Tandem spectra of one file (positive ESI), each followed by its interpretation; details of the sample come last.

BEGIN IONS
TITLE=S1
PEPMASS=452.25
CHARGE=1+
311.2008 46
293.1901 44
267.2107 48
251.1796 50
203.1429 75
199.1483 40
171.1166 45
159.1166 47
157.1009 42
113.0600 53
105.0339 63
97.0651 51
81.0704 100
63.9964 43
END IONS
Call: Best ion formula, uncertain: C28H35O5+. What was isolated is the M+1 isotope of that ion. tR 274 s.

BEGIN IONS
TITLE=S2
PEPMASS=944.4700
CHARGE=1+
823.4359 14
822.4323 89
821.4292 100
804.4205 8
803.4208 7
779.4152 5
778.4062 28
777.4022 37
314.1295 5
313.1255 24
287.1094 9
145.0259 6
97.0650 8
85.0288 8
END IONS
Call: Best ion formula, uncertain: C48H72NaO17+. What was isolated is the M+1 isotope of that ion. tR 275 s.

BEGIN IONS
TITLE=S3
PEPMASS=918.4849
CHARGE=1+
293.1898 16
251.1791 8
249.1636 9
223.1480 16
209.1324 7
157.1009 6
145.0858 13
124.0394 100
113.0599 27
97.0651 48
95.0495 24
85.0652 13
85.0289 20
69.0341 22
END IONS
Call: Low-mass fragments fit 157.1009 C12H13+, 124.0394 C6H6NO2+, 113.0599 C6H9O2+, 97.0651 C6H9O+, 95.0495 C6H7O+, 85.0652 C5H9O+, 85.0289 C4H5O2+, 69.0341 C4H5O+. tR 276 s.

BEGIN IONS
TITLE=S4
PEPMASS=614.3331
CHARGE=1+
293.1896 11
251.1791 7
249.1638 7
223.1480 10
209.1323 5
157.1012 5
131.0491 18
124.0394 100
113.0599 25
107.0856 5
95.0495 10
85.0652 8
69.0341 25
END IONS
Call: Low-mass fragments fit 157.1012 C12H13+, 124.0394 C6H6NO2+, 113.0599 C6H9O2+, 95.0495 C6H7O+, 85.0652 C5H9O+, 69.0341 C4H5O+. tR 276 s.

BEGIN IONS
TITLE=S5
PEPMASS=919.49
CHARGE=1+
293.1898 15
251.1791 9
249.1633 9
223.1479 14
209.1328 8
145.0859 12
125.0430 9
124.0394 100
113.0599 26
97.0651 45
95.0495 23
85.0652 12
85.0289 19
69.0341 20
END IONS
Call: Composition C48H72NO16+; not identified further. What was isolated is the M+1 isotope of that ion. tR 277 s.

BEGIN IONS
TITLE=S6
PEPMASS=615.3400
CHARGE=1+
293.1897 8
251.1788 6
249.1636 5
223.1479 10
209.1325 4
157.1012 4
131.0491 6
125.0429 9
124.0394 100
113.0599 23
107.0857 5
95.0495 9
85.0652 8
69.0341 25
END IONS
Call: Low-mass fragments fit 124.0394 C6H6NO2+, 113.0599 C6H9O2+, 95.0495 C6H7O+, 85.0652 C5H9O+, 69.0341 C4H5O+. tR 277 s.

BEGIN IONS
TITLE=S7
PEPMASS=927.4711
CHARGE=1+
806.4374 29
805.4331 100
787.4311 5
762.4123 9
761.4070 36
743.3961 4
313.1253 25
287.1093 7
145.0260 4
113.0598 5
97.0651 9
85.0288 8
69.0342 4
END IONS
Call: Low-mass fragments fit 113.0598 C6H9O2+, 97.0651 C6H9O+, 85.0288 C4H5O2+. tR 281 s.

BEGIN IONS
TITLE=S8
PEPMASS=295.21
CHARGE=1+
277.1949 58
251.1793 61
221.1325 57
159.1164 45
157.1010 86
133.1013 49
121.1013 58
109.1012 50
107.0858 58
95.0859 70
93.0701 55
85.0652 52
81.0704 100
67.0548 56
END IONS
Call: Low-mass fragments fit 109.1012 C8H13+, 107.0858 C8H11+, 95.0859 C7H11+, 93.0701 C7H9+, 85.0652 C5H9O+, 81.0704 C6H9+, 67.0548 C5H7+. tR 282 s.

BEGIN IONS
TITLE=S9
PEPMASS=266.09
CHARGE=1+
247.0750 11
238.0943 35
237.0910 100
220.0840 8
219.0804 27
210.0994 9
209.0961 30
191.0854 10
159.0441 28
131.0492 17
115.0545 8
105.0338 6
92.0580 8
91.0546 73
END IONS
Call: Best ion formula, uncertain: C17H13O3+. What was isolated is the M+1 isotope of that ion. tR 283 s.

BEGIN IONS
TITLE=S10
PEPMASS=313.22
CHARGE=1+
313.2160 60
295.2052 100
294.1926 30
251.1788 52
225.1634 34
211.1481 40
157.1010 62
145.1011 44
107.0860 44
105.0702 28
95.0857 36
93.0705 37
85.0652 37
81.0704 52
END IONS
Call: Low-mass fragments fit 107.0860 C8H11+, 105.0702 C8H9+, 95.0857 C7H11+, 93.0705 C7H9+, 85.0652 C5H9O+, 81.0704 C6H9+. tR 284 s.

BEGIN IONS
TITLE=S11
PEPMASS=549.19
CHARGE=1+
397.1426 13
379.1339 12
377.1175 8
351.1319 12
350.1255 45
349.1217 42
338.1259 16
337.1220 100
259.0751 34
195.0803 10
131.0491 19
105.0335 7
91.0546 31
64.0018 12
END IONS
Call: Low-mass fragments fit 91.0546 C7H7+. tR 284 s.

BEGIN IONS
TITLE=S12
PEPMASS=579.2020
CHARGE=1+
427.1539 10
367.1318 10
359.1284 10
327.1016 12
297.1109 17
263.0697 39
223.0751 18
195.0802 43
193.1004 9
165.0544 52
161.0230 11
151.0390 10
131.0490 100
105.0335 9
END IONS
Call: No confident match or formula. tR 285 s.

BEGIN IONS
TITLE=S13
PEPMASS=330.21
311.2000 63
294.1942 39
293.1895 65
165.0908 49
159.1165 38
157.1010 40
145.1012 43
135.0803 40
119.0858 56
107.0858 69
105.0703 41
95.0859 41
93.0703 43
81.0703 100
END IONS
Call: Low-mass fragments fit 119.0858 C9H11+, 107.0858 C8H11+, 105.0703 C8H9+, 95.0859 C7H11+, 93.0703 C7H9+, 81.0703 C6H9+. tR 285 s.

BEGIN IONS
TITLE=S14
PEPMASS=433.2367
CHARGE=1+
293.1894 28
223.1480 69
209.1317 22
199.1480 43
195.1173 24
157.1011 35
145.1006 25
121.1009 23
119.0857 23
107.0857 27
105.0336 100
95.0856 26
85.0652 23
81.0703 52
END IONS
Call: Low-mass fragments fit 157.1011 C12H13+, 119.0857 C9H11+, 107.0857 C8H11+, 95.0856 C7H11+, 85.0652 C5H9O+, 81.0703 C6H9+. tR 285 s.

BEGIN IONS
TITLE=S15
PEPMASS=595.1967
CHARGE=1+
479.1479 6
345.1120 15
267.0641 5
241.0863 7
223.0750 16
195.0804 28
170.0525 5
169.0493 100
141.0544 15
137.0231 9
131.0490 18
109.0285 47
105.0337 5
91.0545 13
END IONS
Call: Low-mass fragments fit 109.0285 C6H5O2+, 91.0545 C7H7+. tR 285 s.

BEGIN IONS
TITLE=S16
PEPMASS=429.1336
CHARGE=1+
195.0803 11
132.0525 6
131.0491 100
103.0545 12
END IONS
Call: Low-mass fragments fit 103.0545 C8H7+. tR 286 s.

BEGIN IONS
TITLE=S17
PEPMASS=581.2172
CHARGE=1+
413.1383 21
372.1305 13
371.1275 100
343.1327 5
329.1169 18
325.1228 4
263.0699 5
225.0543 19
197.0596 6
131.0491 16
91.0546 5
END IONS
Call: Not annotated. tR 286 s.

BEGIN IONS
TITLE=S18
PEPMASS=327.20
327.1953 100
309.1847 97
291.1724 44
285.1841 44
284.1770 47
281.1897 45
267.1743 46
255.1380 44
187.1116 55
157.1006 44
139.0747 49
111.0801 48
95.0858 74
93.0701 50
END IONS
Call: Low-mass fragments fit 95.0858 C7H11+, 93.0701 C7H9+. tR 287 s.

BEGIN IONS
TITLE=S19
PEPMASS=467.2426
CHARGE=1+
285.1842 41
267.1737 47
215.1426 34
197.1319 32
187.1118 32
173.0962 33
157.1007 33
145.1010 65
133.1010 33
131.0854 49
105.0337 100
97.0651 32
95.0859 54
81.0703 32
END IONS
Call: Low-mass fragments fit 157.1007 C12H13+, 131.0854 C10H11+, 97.0651 C6H9O+, 95.0859 C7H11+, 81.0703 C6H9+. tR 288 s.

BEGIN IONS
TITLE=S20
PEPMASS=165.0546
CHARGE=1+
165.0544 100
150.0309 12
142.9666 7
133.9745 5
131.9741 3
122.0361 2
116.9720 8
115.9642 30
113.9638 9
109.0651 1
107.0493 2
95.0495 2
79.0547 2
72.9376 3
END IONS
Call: Low-mass fragments fit 107.0493 C7H7O+, 95.0495 C6H7O+, 79.0547 C6H7+. tR 290 s.

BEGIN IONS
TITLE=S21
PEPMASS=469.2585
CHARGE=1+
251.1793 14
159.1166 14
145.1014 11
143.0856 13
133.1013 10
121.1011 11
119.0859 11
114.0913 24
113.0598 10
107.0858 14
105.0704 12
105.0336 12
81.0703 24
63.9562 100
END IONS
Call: Low-mass fragments fit 143.0856 C11H11+, 119.0859 C9H11+, 114.0913 C6H12NO+, 113.0598 C6H9O2+, 107.0858 C8H11+, 105.0704 C8H9+, 81.0703 C6H9+. tR 292 s.

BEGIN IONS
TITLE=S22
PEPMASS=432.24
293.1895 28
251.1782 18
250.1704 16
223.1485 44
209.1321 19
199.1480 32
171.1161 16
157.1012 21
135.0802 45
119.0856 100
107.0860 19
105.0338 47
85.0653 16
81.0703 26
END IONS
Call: Low-mass fragments fit 157.1012 C12H13+, 119.0856 C9H11+, 107.0860 C8H11+, 85.0653 C5H9O+, 81.0703 C6H9+. tR 292 s.

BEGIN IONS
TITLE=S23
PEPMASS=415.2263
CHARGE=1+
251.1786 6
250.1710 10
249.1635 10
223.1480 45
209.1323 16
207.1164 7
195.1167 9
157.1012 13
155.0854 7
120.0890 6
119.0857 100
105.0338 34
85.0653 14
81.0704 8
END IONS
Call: Low-mass fragments fit 157.1012 C12H13+, 155.0854 C12H11+, 119.0857 C9H11+, 85.0653 C5H9O+, 81.0704 C6H9+. tR 294 s.

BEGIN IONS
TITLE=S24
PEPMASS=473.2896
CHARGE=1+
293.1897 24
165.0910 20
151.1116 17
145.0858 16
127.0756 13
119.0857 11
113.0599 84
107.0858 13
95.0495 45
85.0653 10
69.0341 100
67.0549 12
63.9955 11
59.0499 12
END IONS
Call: Low-mass fragments fit 127.0756 C7H11O2+, 119.0857 C9H11+, 113.0599 C6H9O2+, 107.0858 C8H11+, 95.0495 C6H7O+, 85.0653 C5H9O+, 69.0341 C4H5O+, 67.0549 C5H7+. tR 294 s.

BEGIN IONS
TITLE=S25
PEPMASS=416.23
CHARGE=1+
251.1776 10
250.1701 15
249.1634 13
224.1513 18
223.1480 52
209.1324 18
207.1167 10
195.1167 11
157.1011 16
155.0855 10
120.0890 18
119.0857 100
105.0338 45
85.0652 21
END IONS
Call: Low-mass fragments fit 157.1011 C12H13+, 155.0855 C12H11+, 119.0857 C9H11+, 85.0652 C5H9O+. tR 294 s.

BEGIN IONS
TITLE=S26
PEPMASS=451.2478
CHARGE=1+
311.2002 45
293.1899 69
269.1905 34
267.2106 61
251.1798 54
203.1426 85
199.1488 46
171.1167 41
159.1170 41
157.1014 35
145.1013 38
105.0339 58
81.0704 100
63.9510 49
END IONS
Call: Low-mass fragments fit 171.1167 C13H15+, 157.1014 C12H13+, 81.0704 C6H9+. tR 295 s.

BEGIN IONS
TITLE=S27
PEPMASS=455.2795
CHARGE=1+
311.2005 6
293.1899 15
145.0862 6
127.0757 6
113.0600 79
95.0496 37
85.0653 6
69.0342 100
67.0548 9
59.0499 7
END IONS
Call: Low-mass fragments fit 127.0757 C7H11O2+, 113.0600 C6H9O2+, 95.0496 C6H7O+, 85.0653 C5H9O+, 69.0342 C4H5O+, 67.0548 C5H7+. tR 295 s.

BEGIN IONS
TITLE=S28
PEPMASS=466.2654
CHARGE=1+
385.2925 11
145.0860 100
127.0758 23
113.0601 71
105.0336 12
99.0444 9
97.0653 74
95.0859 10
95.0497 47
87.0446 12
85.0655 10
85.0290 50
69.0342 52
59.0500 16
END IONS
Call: Low-mass fragments fit 127.0758 C7H11O2+, 113.0601 C6H9O2+, 99.0444 C5H7O2+, 97.0653 C6H9O+, 95.0859 C7H11+, 95.0497 C6H7O+, 87.0446 C4H7O2+, 85.0655 C5H9O+, 85.0290 C4H5O2+, 69.0342 C4H5O+. tR 296 s.

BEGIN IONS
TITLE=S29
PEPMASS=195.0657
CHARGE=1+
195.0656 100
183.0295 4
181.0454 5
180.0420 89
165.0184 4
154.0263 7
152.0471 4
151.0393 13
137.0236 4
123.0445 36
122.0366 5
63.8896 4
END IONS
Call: Low-mass fragments fit 123.0445 C7H7O2+. tR 297 s.

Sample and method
Organism or sample type: Euphorbiaceae
Acquired on: Q-Exactive Plus
Preparation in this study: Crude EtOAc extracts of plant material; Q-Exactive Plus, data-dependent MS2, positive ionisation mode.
Method: Q-Exactive Plus, ddMS2, positive mode
Extract: ethyl acetate
Material: plant crude extract
Setting: New Caledonia
Dataset: New Caledonian Euphorbiaceae part1
Tags: euphorbiaceae, new-caledonia
